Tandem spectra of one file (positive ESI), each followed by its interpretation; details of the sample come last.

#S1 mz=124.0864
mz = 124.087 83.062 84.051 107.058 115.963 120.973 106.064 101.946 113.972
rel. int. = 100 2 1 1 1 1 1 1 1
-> Composition C6H10N3+; not identified further. A better scan would help confirm this. RT 490 s.

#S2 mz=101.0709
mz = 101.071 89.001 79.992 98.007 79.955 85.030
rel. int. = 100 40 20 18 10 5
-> Ion C4H9N2O+, likely [M+H]+ of C4H8N2O; structure open. RT 493 s.

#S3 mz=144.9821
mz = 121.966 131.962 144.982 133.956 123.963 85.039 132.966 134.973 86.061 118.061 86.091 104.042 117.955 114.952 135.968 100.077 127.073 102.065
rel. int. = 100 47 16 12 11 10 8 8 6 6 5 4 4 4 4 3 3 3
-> Likely inorganic or metal-containing ion. RT 508 s.

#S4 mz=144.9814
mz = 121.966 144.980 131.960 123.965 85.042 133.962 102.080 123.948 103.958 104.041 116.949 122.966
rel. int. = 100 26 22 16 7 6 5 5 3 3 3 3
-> Likely inorganic or metal-containing ion. RT 540 s.

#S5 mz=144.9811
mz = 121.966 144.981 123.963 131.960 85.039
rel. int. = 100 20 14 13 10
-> Likely inorganic or metal-containing ion. RT 571 s.

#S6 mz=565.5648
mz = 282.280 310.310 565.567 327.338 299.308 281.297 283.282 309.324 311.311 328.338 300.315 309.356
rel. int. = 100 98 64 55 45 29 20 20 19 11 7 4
label = [C18H36NO+] [C20H40NO+] [precursor] [C20H43N2O+] - - - [C20H41N2+] - - - -
-> [M+H]+ of C36H72N2O2; probably N-[2-(hexadecanoylamino)ethyl]octadecanamide, CCCCCCCCCCCCCCCCCC(=O)NCCNC(=O)CCCCCCCCCCCCCCC or a near isomer. Class: Fatty Acyls. A better scan would help confirm this. RT 571 s.
Candidates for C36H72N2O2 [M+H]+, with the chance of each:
N-[2-(hexadecanoylamino)ethyl]octadecanamide, CCCCCCCCCCCCCCCCCC(=O)NCCNC(=O)CCCCCCCCCCCCCCC 0.73
something else 0.27

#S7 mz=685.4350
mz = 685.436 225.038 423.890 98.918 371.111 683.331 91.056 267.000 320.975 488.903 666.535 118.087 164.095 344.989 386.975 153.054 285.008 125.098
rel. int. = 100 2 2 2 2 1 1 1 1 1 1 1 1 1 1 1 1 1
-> Tentative composition C42H63NaO4P+. A better scan would help confirm this. RT 572 s.

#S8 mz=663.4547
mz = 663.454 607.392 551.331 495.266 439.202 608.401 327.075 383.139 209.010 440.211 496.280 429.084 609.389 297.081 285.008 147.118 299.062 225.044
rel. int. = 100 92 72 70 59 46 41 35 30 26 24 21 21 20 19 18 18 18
label = [precursor] [C38H56O4P+] [C34H48O4P+] [C30H40O4P+] [C26H32O4P+] [C38H57O4P+•] [C18H16O4P+] [C22H24O4P+] - [C26H33O4P+•] - - - - - [C11H15+] - -
-> [M+H]+ of C42H63O4P; best candidate, uncertain: Tris(2,4-di-tert-butylphenyl)phosphate, CC(C)(C)c1ccc(OP(=O)(Oc2ccc(C(C)(C)C)cc2C(C)(C)C)Oc2ccc(C(C)(C)C)cc2C(C)(C)C)c(C(C)(C)C)c1. RT 574 s.
Candidates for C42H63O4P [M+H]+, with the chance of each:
Tris(2,4-di-tert-butylphenyl)phosphate, CC(C)(C)c1ccc(OP(=O)(Oc2ccc(C(C)(C)C)cc2C(C)(C)C)Oc2ccc(C(C)(C)C)cc2C(C)(C)C)c(C(C)(C)C)c1 0.52
tris(2,5-ditert-butylphenyl) phosphate, CC(C)(C)c1ccc(C(C)(C)C)c(OP(=O)(Oc2cc(C(C)(C)C)ccc2C(C)(C)C)Oc2cc(C(C)(C)C)ccc2C(C)(C)C)c1 0.05
tris(3,5-ditert-butylphenyl) phosphate, CC(C)(C)c1cc(OP(=O)(Oc2cc(C(C)(C)C)cc(C(C)(C)C)c2)Oc2cc(C(C)(C)C)cc(C(C)(C)C)c2)cc(C(C)(C)C)c1 0.05
tris(3,4-ditert-butylphenyl) phosphate, CC(C)(C)c1ccc(OP(=O)(Oc2ccc(C(C)(C)C)c(C(C)(C)C)c2)Oc2ccc(C(C)(C)C)c(C(C)(C)C)c2)cc1C(C)(C)C 0.05
something else 0.33

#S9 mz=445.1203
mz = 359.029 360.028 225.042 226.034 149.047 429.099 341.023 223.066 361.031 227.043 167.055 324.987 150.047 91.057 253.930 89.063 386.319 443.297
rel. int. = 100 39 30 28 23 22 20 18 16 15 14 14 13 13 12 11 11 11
label = - [C15H15KNO5S+] [C11H10KN2O+] - [C6H10KN2+] [C20H24KNO5S+•] [C16H14KO4S+] [C9H16KN2S+] - [C7H12KN2O4+] - - - [C4H11S+] - - - -
-> Tentative composition C20H26KN2O5S+. A better scan would help confirm this. RT 577 s.

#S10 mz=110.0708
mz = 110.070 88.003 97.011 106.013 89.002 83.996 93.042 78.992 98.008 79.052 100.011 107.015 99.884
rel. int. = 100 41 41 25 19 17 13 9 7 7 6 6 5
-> Composition C5H8N3+; not identified further. A better scan would help confirm this. RT 578 s.

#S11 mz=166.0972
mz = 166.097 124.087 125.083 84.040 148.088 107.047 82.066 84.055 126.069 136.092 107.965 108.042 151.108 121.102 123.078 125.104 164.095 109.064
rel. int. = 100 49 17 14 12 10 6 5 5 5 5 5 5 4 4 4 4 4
label = - [C6H10N3+] - - - [C5H5N3+•] [C5H8N+] [C3H6N3+] - - - - - - - - - [C7H9O+]
-> Ion C8H12N3O+, likely [M+H]+ of C8H11N3O; structure open. RT 580 s.
Candidates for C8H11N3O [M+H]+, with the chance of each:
CC(=O)Nc1cc(C)cc(N)n1 (in silico) 0.06
CC(=O)Nc1ccc(C)c(N)n1 (in silico) 0.03
CC(=O)Nc1nc(N)ccc1C (in silico) 0.03
something else 0.88

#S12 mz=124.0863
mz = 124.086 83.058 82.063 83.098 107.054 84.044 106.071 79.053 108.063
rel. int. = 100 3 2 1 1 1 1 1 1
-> Tentative composition C6H10N3+. RT 582 s.

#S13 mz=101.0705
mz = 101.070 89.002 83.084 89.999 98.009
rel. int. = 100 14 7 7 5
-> Tentative composition C4H9N2O+. RT 583 s.

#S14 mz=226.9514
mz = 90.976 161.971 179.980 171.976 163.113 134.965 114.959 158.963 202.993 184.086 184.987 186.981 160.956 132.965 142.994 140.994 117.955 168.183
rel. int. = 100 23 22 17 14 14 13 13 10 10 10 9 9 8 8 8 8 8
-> Tentative composition C5H7O4S3+. A better scan would help confirm this. Much of the strong signal is not assigned to this ion. RT 595 s.

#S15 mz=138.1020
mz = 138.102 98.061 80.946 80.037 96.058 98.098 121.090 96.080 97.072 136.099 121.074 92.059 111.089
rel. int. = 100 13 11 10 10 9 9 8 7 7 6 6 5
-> Tentative composition C7H12N3+. RT 596 s.

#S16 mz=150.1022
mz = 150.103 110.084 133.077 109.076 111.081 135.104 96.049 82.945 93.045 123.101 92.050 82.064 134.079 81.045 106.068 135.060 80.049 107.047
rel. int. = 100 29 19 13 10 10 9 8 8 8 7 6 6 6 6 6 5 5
label = [precursor] - [C8H9N2+] [C6H9N2+] - - - - [C5H5N2+] - [C6H6N+] [C5H8N+] - [C4H5N2+] - - [C5H6N+] [C5H5N3+•]
-> Tentative composition C8H12N3+. RT 598 s.

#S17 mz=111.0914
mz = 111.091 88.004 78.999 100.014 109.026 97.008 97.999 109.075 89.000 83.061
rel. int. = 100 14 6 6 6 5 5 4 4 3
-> Composition C6H11N2+; not identified further. A better scan would help confirm this. RT 599 s.

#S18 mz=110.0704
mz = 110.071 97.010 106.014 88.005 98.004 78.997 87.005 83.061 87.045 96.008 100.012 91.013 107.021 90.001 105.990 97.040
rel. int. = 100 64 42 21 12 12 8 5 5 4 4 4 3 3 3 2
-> Composition C5H8N3+; not identified further. A better scan would help confirm this. Much of the strong signal is not assigned to this ion. RT 601 s.

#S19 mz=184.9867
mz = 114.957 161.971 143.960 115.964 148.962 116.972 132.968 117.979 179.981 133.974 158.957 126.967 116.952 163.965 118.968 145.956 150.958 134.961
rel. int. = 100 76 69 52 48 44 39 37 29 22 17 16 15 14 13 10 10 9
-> Likely inorganic or metal-containing ion. RT 602 s.

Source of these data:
Study organism: Homo sapiens
Instrument: maXis
Study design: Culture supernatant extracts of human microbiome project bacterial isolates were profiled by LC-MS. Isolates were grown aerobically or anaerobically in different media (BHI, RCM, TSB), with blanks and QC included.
Medium: tryptic soy broth
Extract: SPE, 100% methanol elution
Material: culture supernatant
Method: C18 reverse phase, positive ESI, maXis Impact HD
Strain: Lactobacillus gasseri EX336960VC06
Setting: anaerobic
Data set: HMP cultures full set
Tags: bacteria, cultures, gut
MassIVE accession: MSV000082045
